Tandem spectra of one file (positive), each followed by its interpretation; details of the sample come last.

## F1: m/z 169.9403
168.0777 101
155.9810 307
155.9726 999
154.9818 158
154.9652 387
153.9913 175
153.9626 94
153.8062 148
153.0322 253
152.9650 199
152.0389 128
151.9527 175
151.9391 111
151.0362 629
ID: Reads as inorganic or metal-containing ion. This scan alone may not settle the call. Confidence 0.78. RT = 0.6 min

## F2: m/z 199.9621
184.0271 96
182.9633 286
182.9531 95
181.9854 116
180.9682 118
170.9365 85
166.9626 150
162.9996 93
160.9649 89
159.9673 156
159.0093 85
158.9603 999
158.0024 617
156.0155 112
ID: Reads as inorganic or metal-containing ion. Confidence 0.80. RT = 0.6 min

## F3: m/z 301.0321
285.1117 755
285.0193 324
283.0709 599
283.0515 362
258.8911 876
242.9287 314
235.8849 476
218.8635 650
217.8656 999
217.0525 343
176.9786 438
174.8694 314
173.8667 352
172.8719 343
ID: Reads as inorganic or metal-containing ion. Confidence 0.65. RT = 0.6 min

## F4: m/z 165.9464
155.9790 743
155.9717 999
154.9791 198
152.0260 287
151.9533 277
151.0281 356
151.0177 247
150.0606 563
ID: Reads as inorganic or metal-containing ion. This scan alone may not settle the call. Confidence 0.57. RT = 0.6 min

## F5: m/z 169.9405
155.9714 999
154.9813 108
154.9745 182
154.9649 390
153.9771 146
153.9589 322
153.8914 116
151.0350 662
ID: Reads as inorganic or metal-containing ion. Confidence 0.80. RT = 0.6 min

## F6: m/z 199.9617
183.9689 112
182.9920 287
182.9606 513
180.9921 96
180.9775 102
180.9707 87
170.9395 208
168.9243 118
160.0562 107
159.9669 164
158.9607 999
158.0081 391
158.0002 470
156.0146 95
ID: Reads as inorganic or metal-containing ion. Confidence 0.80. RT = 0.6 min

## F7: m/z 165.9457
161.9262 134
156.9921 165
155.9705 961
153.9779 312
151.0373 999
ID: Ion formula probably C4H2Cl2NO2+. RT = 0.6 min

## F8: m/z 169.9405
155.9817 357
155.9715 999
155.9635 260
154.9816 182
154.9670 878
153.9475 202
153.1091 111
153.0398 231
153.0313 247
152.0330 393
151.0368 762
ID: Reads as inorganic or metal-containing ion. Confidence 0.80. RT = 0.6 min

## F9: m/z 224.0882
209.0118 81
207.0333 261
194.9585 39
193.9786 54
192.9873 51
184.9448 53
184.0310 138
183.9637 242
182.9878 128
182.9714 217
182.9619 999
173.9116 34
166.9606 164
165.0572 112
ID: Reads as inorganic or metal-containing ion. This scan alone may not settle the call. Confidence 0.73. RT = 0.7 min

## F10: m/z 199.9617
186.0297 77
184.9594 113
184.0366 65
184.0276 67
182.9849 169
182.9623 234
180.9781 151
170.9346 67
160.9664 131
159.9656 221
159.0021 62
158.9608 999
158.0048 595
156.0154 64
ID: Reads as inorganic or metal-containing ion. Confidence 0.80. RT = 0.7 min

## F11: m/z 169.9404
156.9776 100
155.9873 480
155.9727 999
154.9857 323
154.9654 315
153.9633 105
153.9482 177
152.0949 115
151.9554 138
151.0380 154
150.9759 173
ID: Reads as inorganic or metal-containing ion. Confidence 0.65. RT = 0.7 min

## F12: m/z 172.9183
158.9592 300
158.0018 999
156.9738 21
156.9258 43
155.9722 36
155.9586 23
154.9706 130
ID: Reads as inorganic or metal-containing ion. Confidence 0.80. RT = 0.7 min

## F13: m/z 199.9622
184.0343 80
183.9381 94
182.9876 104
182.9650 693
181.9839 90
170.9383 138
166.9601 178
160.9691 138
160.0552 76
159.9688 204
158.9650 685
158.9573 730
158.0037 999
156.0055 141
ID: Reads as inorganic or metal-containing ion. Confidence 0.80. RT = 0.7 min

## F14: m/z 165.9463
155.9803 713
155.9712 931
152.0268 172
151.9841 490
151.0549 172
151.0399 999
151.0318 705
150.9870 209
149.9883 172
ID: Reads as inorganic or metal-containing ion. This scan alone may not settle the call. Confidence 0.70. RT = 0.7 min

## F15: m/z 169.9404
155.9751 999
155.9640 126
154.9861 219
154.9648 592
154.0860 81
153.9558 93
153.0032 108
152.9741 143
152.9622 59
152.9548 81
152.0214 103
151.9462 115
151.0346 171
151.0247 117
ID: Reads as inorganic or metal-containing ion. Confidence 0.80. RT = 0.7 min

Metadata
Sample: run type: blank; method: UPLC-QTOF DDA MS/MS, 1 uL injection
Project: Zostera 171106 CDWpeak 150-1200mz
